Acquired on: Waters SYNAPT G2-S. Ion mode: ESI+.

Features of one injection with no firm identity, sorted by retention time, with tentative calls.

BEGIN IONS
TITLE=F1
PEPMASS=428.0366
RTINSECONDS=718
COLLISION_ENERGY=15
83.051 5
136.062 100
137.065 9
149.094 6
150.042 5
157.081 11
168.075 12 C7H10N3O2+
203.097 5
211.113 6
213.836 5
291.210 6
310.278 8
323.170 12
369.319 15
371.165 7
385.318 14
387.177 7
393.732 6
413.665 7
END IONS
Best ion formula, uncertain: C10H16N5O10P2+.
Ranked candidates for C10H15N5O10P2 [M+H]+: Adenosine 5'-diphosphate, Nc1ncnc2c1ncn2C1OC(COP(=O)(O)OP(=O)(O)O)C(O)C1O 25%; none of these 75%

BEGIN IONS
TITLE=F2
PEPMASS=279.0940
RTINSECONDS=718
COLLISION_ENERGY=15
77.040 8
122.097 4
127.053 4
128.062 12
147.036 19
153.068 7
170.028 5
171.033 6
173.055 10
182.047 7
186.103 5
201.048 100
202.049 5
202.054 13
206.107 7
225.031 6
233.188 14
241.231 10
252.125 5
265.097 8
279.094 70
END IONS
Tentatively Triphenylphosphine oxide, O=P(c1ccccc1)(c1ccccc1)c1ccccc1 (C18H15OP, [M+H]+).

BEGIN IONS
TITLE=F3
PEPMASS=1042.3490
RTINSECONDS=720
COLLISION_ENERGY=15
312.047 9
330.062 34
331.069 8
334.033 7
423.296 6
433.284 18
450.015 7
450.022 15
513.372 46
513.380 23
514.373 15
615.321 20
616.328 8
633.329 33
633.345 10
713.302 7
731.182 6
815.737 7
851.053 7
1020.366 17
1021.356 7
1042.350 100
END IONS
Ion C38H68N7NaO17P3S+, likely [M+Na]+ of C38H68N7O17P3S; structure open.
Ranked candidates for C38H68N7O17P3S [M+Na]+: 3-methylpalmitoyl-CoA, CCCCCCCCCCCCCC(C)CC(=O)SCCNC(=O)CCNC(=O)C(O)C(C)(C)COP(=O)(O)OP(=O)(O)OCC1OC(n2cnc3c(N)ncnc32)C(O)C1OP(=O)(O)O 8%; isoheptadecanoyl-coA, CC(C)CCCCCCCCCCCCCC(=O)SCCNC(=O)CCNC(=O)C(O)C(C)(C)COP(=O)(O)OP(=O)(O)OCC1OC(n2cnc3c(N)ncnc32)C(O)C1OP(=O)(O)O 8%; heptadecanoyl-CoA, CCCCCCCCCCCCCCCCC(=O)SCCNC(=O)CCNC(=O)C(O)C(C)(C)COP(=O)(O)OP(=O)(O)OCC1OC(n2cnc3c(N)ncnc32)C(O)C1OP(=O)(O)O 7%; 2-methylhexadecanoyl-CoA, CCCCCCCCCCCCCCC(C)C(=O)SCCNC(=O)CCNC(=O)C(O)C(C)(C)COP(=O)(O)OP(=O)(O)OCC1OC(n2cnc3c(N)ncnc32)C(O)C1OP(=O)(O)O 7%; none of these 70%

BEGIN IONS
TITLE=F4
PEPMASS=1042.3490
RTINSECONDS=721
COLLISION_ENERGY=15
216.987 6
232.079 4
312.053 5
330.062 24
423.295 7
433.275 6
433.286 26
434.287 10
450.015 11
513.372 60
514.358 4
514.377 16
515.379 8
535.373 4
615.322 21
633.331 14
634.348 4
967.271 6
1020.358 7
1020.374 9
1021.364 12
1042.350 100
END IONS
Ion C38H68N7NaO17P3S+, likely [M+Na]+ of C38H68N7O17P3S; structure open.
Ranked candidates for C38H68N7O17P3S [M+Na]+: isoheptadecanoyl-coA, CC(C)CCCCCCCCCCCCCC(=O)SCCNC(=O)CCNC(=O)C(O)C(C)(C)COP(=O)(O)OP(=O)(O)OCC1OC(n2cnc3c(N)ncnc32)C(O)C1OP(=O)(O)O 14%; 3-methylpalmitoyl-CoA, CCCCCCCCCCCCCC(C)CC(=O)SCCNC(=O)CCNC(=O)C(O)C(C)(C)COP(=O)(O)OP(=O)(O)OCC1OC(n2cnc3c(N)ncnc32)C(O)C1OP(=O)(O)O 10%; heptadecanoyl-CoA, CCCCCCCCCCCCCCCCC(=O)SCCNC(=O)CCNC(=O)C(O)C(C)(C)COP(=O)(O)OP(=O)(O)OCC1OC(n2cnc3c(N)ncnc32)C(O)C1OP(=O)(O)O 10%; CCC(C)CCCCCCCCCCCCC(=O)SCCNC(=O)CCNC(=O)C(O)C(C)(C)COP(=O)(O)OP(=O)(O)OCC1OC(n2cnc3c(N)ncnc32)C(O)C1OP(=O)(O)O 8%; 2-methylhexadecanoyl-CoA, CCCCCCCCCCCCCCC(C)C(=O)SCCNC(=O)CCNC(=O)C(O)C(C)(C)COP(=O)(O)OP(=O)(O)OCC1OC(n2cnc3c(N)ncnc32)C(O)C1OP(=O)(O)O 8%; none of these 50%

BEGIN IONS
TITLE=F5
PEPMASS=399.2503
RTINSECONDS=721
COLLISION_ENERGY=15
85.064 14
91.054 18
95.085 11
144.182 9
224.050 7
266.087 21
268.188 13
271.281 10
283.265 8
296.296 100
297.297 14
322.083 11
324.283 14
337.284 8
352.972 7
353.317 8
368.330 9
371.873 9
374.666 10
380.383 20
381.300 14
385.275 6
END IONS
Best ion formula, uncertain: C18H40O7P+. A better scan would help confirm this. Much of the strong signal is not assigned to this ion.

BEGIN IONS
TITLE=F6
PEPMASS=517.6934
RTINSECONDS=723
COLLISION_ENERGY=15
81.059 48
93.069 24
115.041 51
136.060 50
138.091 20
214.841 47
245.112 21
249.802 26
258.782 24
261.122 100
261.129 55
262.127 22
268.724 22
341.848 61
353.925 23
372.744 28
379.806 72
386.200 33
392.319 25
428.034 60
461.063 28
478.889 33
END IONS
Not annotated.

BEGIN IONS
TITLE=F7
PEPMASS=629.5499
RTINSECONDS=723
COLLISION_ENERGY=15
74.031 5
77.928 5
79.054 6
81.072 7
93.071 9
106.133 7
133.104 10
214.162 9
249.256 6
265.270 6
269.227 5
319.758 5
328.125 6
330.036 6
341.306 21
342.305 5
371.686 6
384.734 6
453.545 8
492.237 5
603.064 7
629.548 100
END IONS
Unknown.

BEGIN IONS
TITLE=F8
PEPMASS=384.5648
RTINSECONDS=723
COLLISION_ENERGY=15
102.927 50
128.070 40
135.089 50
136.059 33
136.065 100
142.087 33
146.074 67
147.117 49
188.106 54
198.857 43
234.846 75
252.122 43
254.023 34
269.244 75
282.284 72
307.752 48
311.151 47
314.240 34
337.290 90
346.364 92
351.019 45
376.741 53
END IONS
Unknown.

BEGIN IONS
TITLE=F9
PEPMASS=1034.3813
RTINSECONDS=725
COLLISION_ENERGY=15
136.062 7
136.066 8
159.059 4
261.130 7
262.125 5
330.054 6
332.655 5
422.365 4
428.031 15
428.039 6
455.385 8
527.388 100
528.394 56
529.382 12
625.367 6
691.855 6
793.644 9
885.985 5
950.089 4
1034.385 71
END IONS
Ion formula C39H71N7O17P3S+; adduct and structure open. Much of the strong signal is not assigned to this ion.

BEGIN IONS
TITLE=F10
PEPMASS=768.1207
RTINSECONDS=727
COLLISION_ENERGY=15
136.062 36
261.124 50
261.129 100
278.878 18 C2HO10P2S+
327.794 16
428.037 34
429.046 29
508.604 20
512.765 16
522.621 15
537.089 21
547.708 17
551.646 16
557.546 20
573.704 18
581.893 19
597.082 18
605.581 13
663.858 17
668.103 23
727.771 27
768.126 31 C21H37N7O16P3S+ precursor
END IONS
Tentatively Coenzyme a, CC(C)(COP(=O)(O)OP(=O)(O)OCC1OC(n2cnc3c(N)ncnc32)C(O)C1OP(=O)(O)O)C(O)C(=O)NCCC(=O)NCCS (C21H36N7O16P3S, [M+H]+). Likely class: Purine nucleotides.
Ranked candidates for C21H36N7O16P3S [M+H]+: Coenzyme a, CC(C)(COP(=O)(O)OP(=O)(O)OCC1OC(n2cnc3c(N)ncnc32)C(O)C1OP(=O)(O)O)C(O)C(=O)NCCC(=O)NCCS 57%; CC(C)(CC(O)C(=O)NCCC(=O)NCCS)OP(=O)(O)OP(=O)(O)OCC1OC(n2cnc3c(N)ncnc32)C(O)C1OP(=O)(O)O 12%; CC(C)(COP(=O)(O)OP(=O)(O)OCC1OC(n2cnc3c(N)ncnc32)C(OP(=O)(O)O)C1O)C(O)C(=O)NCCC(=O)NCCS 9%; CC(C)(COP(=O)(OCC1OC(n2cnc3c(N)ncnc32)C(O)C1OP(=O)(O)O)OP(=O)(O)O)C(O)C(=O)NCCC(=O)NCCS 7%; none of these 15%

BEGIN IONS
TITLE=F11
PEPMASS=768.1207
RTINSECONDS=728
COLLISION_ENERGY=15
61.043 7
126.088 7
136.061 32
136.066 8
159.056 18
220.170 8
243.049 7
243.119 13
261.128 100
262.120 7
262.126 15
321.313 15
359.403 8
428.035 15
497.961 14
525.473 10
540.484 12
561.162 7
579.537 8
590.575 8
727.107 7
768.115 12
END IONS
[M+H]+ of C21H36N7O16P3S, probably Coenzyme a, CC(C)(COP(=O)(O)OP(=O)(O)OCC1OC(n2cnc3c(N)ncnc32)C(O)C1OP(=O)(O)O)C(O)C(=O)NCCC(=O)NCCS. Likely class: Purine nucleotides.
Ranked candidates for C21H36N7O16P3S [M+H]+: Coenzyme a, CC(C)(COP(=O)(O)OP(=O)(O)OCC1OC(n2cnc3c(N)ncnc32)C(O)C1OP(=O)(O)O)C(O)C(=O)NCCC(=O)NCCS 77%; CC(C)(COP(=O)(O)OP(=O)(O)OCC1OC(n2cnc3c(N)ncnc32)C(OP(=O)(O)O)C1O)C(O)C(=O)NCCC(=O)NCCS 10%; CC(C)(COP(=O)(OCC1OC(n2cnc3c(N)ncnc32)C(O)C1OP(=O)(O)O)OP(=O)(O)O)C(O)C(=O)NCCC(=O)NCCS 7%; CC(C)(CC(O)C(=O)NCCC(=O)NCCS)OP(=O)(O)OP(=O)(O)OCC1OC(n2cnc3c(N)ncnc32)C(O)C1OP(=O)(O)O 4%; none of these 2%

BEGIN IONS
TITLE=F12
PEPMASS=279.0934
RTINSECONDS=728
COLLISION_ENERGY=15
107.085 7
110.059 6
122.966 9
122.997 6
128.062 13
152.948 6
154.078 12
166.928 5
172.038 6
173.051 39
183.034 14
189.186 6
193.245 6
199.030 5 C12H8OP+ (loss of C6H8)
200.911 5
201.040 18
201.047 100 C12H10OP+ (loss of C6H6)
202.047 20
203.059 8
226.772 9
243.897 6
279.094 52 C18H16OP+ precursor
END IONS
Tentatively Triphenylphosphine oxide, O=P(c1ccccc1)(c1ccccc1)c1ccccc1 (C18H15OP, [M+H]+). Likely class: Benzene and substituted derivatives.
Ranked candidates for C18H15OP [M+H]+: Triphenylphosphine oxide, O=P(c1ccccc1)(c1ccccc1)c1ccccc1 57%; none of these 43%

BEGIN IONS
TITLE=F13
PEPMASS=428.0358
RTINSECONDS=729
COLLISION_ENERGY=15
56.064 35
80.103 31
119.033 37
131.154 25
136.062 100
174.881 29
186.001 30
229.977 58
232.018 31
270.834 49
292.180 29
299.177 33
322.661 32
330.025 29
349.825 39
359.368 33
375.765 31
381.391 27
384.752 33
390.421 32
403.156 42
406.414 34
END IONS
Tentatively Adenosine 3',5'-diphosphate, Nc1ncnc2c1ncn2C1OC(COP(=O)(O)O)C(OP(=O)(O)O)C1O or a related isomer (C10H15N5O10P2, [M+H]+). Much of the strong signal is not assigned to this ion.

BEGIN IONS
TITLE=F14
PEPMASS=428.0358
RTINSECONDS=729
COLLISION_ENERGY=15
97.028 7 C5H5O2+
107.989 5
111.951 6
119.035 7
136.063 100
137.009 7
155.088 8
203.144 5
216.144 5
234.014 5
262.219 5
279.124 13
295.205 7
302.341 9
307.245 7
308.283 8
349.847 10
360.021 6
378.994 11
386.181 7
399.741 6
408.064 8
END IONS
Tentatively Adenosine 5'-diphosphate, Nc1ncnc2c1ncn2C1OC(COP(=O)(O)OP(=O)(O)O)C(O)C1O or a related isomer (C10H15N5O10P2, [M+H]+). Likely class: Purine nucleotides.
Ranked candidates for C10H15N5O10P2 [M+H]+: Adenosine 5'-diphosphate, Nc1ncnc2c1ncn2C1OC(COP(=O)(O)OP(=O)(O)O)C(O)C1O 21%; adenosine-2'-5'-diphosphate, Nc1ncnc2c1ncn2C1OC(COP(=O)(O)O)C(O)C1OP(=O)(O)O 8%; Adenosine 3',5'-diphosphate, Nc1ncnc2c1ncn2C1OC(COP(=O)(O)O)C(OP(=O)(O)O)C1O 6%; none of these 65%

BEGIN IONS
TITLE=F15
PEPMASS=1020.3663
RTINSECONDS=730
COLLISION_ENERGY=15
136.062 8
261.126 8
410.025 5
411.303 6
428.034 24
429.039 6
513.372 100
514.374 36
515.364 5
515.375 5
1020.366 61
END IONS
Tentatively 2-methylhexadecanoyl-CoA, CCCCCCCCCCCCCCC(C)C(=O)SCCNC(=O)CCNC(=O)C(O)C(C)(C)COP(=O)(O)OP(=O)(O)OCC1OC(n2cnc3c(N)ncnc32)C(O)C1OP(=O)(O)O or a related isomer (C38H68N7O17P3S, [M+H]+). Likely class: Fatty Acyls.
